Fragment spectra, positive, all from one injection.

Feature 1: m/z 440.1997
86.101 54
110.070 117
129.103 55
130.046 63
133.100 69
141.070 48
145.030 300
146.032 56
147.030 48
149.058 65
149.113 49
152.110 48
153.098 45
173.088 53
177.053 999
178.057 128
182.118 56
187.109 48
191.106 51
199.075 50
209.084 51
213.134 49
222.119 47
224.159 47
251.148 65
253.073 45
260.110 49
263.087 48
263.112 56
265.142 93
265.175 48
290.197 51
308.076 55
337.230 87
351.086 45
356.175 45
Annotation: Tentative formulas, best first: C24H30N3O3S+ 0.29. Elutes at 300 s.

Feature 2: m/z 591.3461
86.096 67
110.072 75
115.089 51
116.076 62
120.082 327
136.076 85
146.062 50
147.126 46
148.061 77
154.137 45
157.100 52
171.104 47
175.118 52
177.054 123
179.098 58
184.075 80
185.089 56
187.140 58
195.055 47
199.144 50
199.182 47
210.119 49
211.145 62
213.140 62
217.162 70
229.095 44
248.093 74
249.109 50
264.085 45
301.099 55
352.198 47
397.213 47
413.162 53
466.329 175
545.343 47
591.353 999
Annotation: Mass differences fit CH2O2 to 545.343. Small ions: 86.096 C5H12N+. Elutes at 285 s.

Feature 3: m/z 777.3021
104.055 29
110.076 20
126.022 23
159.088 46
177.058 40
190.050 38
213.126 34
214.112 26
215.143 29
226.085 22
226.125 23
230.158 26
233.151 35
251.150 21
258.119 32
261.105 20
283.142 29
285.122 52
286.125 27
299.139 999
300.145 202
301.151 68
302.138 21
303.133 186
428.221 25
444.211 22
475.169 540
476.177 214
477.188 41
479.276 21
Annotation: Likely formula C39H44N4O13 ([M+H]+, ion C39H45N4O13+). Confidence 0.71. Elutes at 291 s.
Annotated peaks: 476.177 = C20H30NO12+; 303.133 = C16H19N2O4+; 299.139 = C17H19N2O3+; 159.088 = C5H11N4O2+

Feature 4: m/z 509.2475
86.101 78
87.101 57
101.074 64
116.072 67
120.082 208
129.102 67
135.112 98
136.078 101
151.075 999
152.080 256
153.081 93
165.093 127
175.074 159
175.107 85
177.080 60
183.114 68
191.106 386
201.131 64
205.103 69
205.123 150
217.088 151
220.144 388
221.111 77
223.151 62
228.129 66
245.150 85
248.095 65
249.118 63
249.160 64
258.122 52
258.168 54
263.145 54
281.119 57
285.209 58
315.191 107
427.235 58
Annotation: Small ions: 116.072 C5H10NO2+. Elutes at 307 s.

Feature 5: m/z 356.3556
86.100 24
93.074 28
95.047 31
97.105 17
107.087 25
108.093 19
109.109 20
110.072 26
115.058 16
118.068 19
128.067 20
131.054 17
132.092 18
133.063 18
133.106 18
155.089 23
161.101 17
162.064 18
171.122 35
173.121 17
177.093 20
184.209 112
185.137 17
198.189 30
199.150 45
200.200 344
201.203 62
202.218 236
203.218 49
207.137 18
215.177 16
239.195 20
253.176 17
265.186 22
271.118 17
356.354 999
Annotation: Best ion formula, uncertain: C22H46NO2+. This scan alone may not settle the call. Confidence 0.84. Elutes at 303 s.
Annotated peaks: 356.354 = precursor; 202.218 = C12H28NO+; 200.200 = C12H26NO+; 107.087 = C8H11+

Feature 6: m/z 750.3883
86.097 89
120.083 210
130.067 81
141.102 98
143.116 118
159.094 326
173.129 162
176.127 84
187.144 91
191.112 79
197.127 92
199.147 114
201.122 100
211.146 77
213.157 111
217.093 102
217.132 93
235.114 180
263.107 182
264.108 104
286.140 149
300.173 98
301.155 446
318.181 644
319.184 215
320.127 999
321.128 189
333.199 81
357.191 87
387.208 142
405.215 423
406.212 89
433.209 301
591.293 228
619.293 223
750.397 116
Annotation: Best ion formula, uncertain: C38H52N7O9+. This scan alone may not settle the call. Confidence 0.55. Elutes at 285 s.
Annotated peaks: 318.181 = C17H24N3O3+; 301.155 = C17H21N2O3+; 263.107 = C18H15O2+; 235.114 = C6H15N6O4+; 217.093 = C7H13N4O4+; 201.122 = C9H17N2O3+; 199.147 = C15H19+; 187.144 = C9H19N2O2+; 176.127 = C8H18NO3+; 173.129 = C8H17N2O2+; 141.102 = C7H13N2O+; 86.097 = C5H12N+

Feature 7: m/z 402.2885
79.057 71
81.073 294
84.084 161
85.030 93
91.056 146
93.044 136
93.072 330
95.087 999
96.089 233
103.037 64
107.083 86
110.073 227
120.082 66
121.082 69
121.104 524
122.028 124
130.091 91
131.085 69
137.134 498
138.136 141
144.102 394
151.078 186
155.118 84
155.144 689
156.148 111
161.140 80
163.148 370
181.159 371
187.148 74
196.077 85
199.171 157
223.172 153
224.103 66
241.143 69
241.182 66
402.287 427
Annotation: Likely formula C21H39NO6 ([M+H]+, ion C21H40NO6+). This scan alone may not settle the call. Confidence 0.72. Elutes at 302 s.
Annotated peaks: 402.287 = precursor; 241.182 = C14H25O3+; 241.143 = C13H21O4+; 199.171 = C12H23O2+; 187.148 = C14H19+; 181.159 = C12H21O+; 163.148 = C12H19+; 155.144 = C10H19O+; 144.102 = C7H14NO2+; 137.134 = C10H17+; 131.085 = C10H11+; 120.082 = C8H10N+; 95.087 = C7H11+; 85.030 = C4H5O2+

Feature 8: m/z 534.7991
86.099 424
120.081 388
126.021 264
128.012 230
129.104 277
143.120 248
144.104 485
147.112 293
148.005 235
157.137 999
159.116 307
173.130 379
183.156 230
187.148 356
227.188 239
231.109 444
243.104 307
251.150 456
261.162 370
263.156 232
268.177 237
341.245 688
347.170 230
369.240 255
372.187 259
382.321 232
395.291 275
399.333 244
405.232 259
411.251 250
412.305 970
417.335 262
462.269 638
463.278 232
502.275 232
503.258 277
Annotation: Small ions: 147.112 C6H15N2O2+, 129.104 C6H13N2O+, 120.081 C8H10N+. Possible markers: 120.081 (phenylalanine immonium). Elutes at 289 s.

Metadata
Source: Mus musculus
Acquired on: maXis
Treatment: vehicle gavage
Method: C18 reverse phase, ESI positive, maXis Impact HD
Background: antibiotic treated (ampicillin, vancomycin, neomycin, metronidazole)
Health: healthy
Extract: methanol-water (7:3)
Material: ileum
Study: Antibiotic Mice All Tissue
Keywords: Antibiotics, Bile Acids, Mice tissue
